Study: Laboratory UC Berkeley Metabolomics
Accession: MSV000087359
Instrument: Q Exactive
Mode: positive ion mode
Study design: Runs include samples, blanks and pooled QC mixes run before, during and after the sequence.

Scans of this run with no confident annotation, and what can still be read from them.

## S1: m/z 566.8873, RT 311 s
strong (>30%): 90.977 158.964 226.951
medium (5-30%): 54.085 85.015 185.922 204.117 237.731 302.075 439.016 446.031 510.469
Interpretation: Reads as inorganic or metal-containing ion. Confidence 0.80.

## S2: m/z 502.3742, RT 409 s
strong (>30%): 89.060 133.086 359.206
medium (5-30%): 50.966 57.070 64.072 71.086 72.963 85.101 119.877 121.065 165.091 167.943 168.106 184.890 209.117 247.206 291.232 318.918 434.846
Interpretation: Tentatively CCCCCCCCCc1ccc(OCCOCCOCCOCCOCCOCCO)cc1 or a related isomer (C27H48O7, [M+NH4]+). Likely class: Phenol ethers. Confidence 0.52.
Annotated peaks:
57.070 = C4H9+
71.086 = C5H11+
85.101 = C6H13+
121.065 = C8H9O+
165.091 = C10H13O2+
209.117 = C12H17O3+
247.206 = C17H27O+
359.206 = C18H31O7+
Candidates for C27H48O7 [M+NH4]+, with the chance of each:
CCCCCCCCCc1ccc(OCCOCCOCCOCCOCCOCCO)cc1, p=0.41
CCCCCCC(C)(C)c1ccc(OCCOCCOCCOCCOCCOCCO)cc1, p=0.15
CCCCCCCCCc1ccccc1OCCOCCOCCOCCOCCOCCO, p=0.05
other, p=0.39

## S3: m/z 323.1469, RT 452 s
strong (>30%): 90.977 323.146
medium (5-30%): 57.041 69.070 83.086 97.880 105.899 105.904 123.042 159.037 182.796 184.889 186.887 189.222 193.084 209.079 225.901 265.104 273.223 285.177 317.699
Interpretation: Best ion formula, uncertain: C15H24NaO6+. The call may need more than this one scan.

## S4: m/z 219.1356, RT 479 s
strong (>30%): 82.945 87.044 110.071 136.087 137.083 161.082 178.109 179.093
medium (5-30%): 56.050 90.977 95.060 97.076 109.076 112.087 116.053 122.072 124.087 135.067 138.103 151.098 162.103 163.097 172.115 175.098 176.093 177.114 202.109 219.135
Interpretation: Composition C10H15N6+; not identified further. A better scan would help confirm this. Confidence 0.95.
Annotated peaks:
56.050 = C3H6N+
95.060 = C5H7N2+
97.076 = C5H9N2+
109.076 = C6H9N2+
110.071 = C5H8N3+
112.087 = C5H10N3+
122.072 = C6H8N3+
124.087 = C6H10N3+
135.067 = C6H7N4+
136.087 = C7H10N3+
137.083 = C6H9N4+
138.103 = C7H12N3+
151.098 = C7H11N4+
161.082 = C8H9N4+
162.103 = C9H12N3+
163.097 = C8H11N4+
175.098 = C9H11N4+
176.093 = C8H10N5+
178.109 = C8H12N5+
202.109 = C10H12N5+
219.135 = C10H15N6+ precursor

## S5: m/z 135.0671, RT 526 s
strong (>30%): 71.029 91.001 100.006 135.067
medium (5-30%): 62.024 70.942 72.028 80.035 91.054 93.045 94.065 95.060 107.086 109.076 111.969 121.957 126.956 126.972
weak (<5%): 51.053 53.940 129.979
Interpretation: Best ion formula, uncertain: C6H7N4+. The call may need more than this one scan. Much of the strong signal is not assigned to this ion.
